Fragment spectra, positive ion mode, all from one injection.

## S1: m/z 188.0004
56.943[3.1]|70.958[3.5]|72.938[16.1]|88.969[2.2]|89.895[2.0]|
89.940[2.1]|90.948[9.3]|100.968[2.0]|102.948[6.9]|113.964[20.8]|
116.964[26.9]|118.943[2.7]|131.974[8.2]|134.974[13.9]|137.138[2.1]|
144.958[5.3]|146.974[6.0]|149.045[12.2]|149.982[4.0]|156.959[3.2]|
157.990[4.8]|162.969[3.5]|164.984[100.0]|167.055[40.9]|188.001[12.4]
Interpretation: Likely inorganic or metal-containing ion. RT = 9.4 min

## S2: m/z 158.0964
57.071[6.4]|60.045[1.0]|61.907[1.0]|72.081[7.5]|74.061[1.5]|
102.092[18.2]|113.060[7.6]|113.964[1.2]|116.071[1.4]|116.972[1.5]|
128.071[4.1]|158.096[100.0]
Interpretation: Best ion formula, uncertain: C11H12N+. Possibly formed in the source. RT = 9.4 min

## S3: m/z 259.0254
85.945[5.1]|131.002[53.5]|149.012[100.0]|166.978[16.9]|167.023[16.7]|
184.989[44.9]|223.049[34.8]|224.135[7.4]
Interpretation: Likely metal adduct ion. RT = 9.5 min

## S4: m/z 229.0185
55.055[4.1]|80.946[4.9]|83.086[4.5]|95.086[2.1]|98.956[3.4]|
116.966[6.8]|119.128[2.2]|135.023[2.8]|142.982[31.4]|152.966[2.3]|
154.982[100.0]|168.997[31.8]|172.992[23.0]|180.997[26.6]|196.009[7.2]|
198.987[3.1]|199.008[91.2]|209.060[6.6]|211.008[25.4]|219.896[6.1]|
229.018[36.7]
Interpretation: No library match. Formula: undetermined. Mass differences fit H2O to 211.008, CH2O to 199.008, C2H4O2 to 168.997. RT = 9.6 min

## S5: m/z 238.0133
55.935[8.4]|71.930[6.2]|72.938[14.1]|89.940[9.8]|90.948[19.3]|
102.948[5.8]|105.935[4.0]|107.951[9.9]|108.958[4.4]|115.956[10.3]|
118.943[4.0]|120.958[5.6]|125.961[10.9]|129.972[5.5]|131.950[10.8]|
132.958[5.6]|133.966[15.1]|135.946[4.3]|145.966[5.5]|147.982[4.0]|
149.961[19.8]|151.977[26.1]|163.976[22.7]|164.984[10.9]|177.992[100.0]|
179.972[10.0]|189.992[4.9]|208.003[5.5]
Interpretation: Likely inorganic or metal-containing ion. RT = 9.7 min

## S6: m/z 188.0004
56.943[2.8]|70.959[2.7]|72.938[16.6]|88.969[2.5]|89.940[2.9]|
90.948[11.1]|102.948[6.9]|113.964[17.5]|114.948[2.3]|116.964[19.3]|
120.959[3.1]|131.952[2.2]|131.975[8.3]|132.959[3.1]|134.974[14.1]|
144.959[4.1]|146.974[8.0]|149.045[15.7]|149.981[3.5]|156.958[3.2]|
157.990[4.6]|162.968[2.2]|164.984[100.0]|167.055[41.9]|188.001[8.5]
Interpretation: Likely inorganic or metal-containing ion. RT = 9.8 min

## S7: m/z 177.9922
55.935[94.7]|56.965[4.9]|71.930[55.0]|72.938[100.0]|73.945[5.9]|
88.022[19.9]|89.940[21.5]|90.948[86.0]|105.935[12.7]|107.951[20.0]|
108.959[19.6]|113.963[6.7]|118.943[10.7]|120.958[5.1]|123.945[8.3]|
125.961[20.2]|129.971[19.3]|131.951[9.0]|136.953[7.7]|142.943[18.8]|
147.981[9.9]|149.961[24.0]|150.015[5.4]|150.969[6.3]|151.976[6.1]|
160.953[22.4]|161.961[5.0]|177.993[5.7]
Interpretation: Likely inorganic or metal-containing ion. RT = 9.9 min

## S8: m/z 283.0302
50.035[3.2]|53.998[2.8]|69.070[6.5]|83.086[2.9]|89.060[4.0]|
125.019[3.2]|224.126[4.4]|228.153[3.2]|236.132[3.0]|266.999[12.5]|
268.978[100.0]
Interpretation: Likely inorganic or metal-containing ion. A better scan would help confirm this. RT = 9.9 min

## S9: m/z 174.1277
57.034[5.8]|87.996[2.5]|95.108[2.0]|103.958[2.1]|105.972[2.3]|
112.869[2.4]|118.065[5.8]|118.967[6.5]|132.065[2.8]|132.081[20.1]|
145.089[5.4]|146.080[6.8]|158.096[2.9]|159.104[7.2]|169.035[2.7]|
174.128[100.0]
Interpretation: Likely 2,2,4-Trimethyl-1,2-dihydroquinoline, CC1=CC(C)(C)Nc2ccccc21 (C12H15N, [M+H]+). RT = 10.0 min.
Peak formulas, by exact mass: 118.065: C8H8N+ (C4H8 lost); 132.081: C9H10N+ (C3H6 lost); 145.089: C10H11N+•; 158.096: C11H12N+ (CH4 lost); 159.104: C11H13N+•; 174.128: C12H16N+ (precursor)
Candidates for C12H15N [M+H]+, with the chance of each: 2,2,4-Trimethyl-1,2-dihydroquinoline, CC1=CC(C)(C)Nc2ccccc21 79%; not listed 21%

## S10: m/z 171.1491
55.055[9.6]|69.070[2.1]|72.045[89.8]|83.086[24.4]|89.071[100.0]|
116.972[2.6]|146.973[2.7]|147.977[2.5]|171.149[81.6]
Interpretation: Ion C9H19N2O+, likely [M+H]+ of C9H18N2O; structure open. RT = 10.1 min.
Peak formulas, by exact mass: 55.055: C4H7+; 72.045: C3H6NO+ (C6H13N lost); 83.086: C6H11+ (C3H8N2O lost); 89.071: C3H9N2O+ (C6H10 lost); 171.149: C9H19N2O+ (precursor)
Candidates for C9H18N2O [M+H]+, with the chance of each: 3-Cyclohexyl-1,1-dimethylurea, CN(C)C(=O)NC1CCCCC1 28%; not listed 72%

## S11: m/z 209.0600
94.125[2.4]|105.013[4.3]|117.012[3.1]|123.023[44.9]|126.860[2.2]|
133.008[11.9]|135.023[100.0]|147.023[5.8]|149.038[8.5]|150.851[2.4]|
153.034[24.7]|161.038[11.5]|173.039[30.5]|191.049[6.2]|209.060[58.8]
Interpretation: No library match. Formula candidates: C14H9O2+, score 0.90. Mass differences fit 2 H2O to 173.039. RT = 10.2 min

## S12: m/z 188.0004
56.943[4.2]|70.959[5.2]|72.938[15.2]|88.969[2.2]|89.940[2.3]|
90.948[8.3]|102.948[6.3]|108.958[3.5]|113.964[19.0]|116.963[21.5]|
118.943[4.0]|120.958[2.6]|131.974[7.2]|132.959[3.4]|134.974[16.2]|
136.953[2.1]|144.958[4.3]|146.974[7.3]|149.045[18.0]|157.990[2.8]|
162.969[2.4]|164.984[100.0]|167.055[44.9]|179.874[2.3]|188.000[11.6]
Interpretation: Likely inorganic or metal-containing ion. RT = 10.3 min

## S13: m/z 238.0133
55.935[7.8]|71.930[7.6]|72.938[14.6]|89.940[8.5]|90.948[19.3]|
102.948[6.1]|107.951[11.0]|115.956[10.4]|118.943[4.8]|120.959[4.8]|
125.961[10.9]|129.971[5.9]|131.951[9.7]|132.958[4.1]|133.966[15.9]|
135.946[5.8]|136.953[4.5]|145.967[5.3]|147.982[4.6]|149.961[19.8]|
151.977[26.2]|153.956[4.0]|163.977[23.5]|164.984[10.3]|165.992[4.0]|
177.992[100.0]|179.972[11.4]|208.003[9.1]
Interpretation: Likely inorganic or metal-containing ion. RT = 10.3 min

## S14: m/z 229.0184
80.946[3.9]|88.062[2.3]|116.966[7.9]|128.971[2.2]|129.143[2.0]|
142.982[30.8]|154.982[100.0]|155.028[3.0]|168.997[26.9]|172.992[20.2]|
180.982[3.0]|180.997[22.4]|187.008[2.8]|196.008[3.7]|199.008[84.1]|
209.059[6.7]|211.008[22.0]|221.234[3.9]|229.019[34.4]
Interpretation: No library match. Formula: undetermined. Mass differences fit H2O to 211.008, CH2O to 199.008, C2H4O2 to 168.997. RT = 10.4 min

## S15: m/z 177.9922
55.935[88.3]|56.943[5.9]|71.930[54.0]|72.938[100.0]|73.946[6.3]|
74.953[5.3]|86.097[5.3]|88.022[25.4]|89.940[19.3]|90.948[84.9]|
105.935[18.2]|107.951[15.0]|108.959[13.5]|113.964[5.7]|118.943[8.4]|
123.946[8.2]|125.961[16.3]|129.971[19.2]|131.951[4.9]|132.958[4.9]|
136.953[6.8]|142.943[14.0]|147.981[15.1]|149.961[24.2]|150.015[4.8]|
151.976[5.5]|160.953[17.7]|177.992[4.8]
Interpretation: Likely inorganic or metal-containing ion. RT = 10.4 min

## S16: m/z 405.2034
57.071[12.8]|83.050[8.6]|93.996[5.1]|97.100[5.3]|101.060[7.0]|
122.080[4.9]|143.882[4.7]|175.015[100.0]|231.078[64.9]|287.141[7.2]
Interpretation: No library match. Formula candidates: C24H30NaO4+, score 0.18. By mass alone: 101.060 C5H9O2+, 83.050 C5H7O+. RT = 10.4 min

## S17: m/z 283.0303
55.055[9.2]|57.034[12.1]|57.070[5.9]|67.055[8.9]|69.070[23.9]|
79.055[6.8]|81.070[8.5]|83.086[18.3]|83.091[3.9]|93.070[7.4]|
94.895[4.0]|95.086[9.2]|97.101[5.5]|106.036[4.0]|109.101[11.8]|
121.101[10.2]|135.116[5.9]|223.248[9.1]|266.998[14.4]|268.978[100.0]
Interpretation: Likely inorganic or metal-containing ion. A better scan would help confirm this. RT = 10.6 min

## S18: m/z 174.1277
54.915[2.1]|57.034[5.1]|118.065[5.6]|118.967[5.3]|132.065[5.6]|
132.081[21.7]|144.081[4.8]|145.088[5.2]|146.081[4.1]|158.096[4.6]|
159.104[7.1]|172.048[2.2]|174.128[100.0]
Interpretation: Likely 2,2,4-Trimethyl-1,2-dihydroquinoline, CC1=CC(C)(C)Nc2ccccc21 (C12H15N, [M+H]+). RT = 10.7 min.
Peak formulas, by exact mass: 118.065: C8H8N+ (C4H8 lost); 132.081: C9H10N+ (C3H6 lost); 144.081: C10H10N+ (C2H6 lost); 158.096: C11H12N+ (CH4 lost); 159.104: C11H13N+•; 174.128: C12H16N+ (precursor)
Candidates for C12H15N [M+H]+, with the chance of each: 2,2,4-Trimethyl-1,2-dihydroquinoline, CC1=CC(C)(C)Nc2ccccc21 81%; not listed 19%

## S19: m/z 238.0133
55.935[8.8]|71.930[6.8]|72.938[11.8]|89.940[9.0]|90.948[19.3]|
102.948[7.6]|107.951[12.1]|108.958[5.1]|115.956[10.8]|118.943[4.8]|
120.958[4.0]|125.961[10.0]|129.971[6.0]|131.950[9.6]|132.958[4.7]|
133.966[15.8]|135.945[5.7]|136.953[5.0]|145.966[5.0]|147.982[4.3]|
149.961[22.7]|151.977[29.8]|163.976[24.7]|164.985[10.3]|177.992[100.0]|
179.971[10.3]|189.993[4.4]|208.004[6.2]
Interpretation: Likely inorganic or metal-containing ion. RT = 10.7 min

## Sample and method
Mass spectrometer: Q Exactive HF
Preparation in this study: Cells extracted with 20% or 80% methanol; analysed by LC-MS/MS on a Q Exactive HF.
Run details: medium: BG11; extract: 80% methanol; run type: medium control
Dataset: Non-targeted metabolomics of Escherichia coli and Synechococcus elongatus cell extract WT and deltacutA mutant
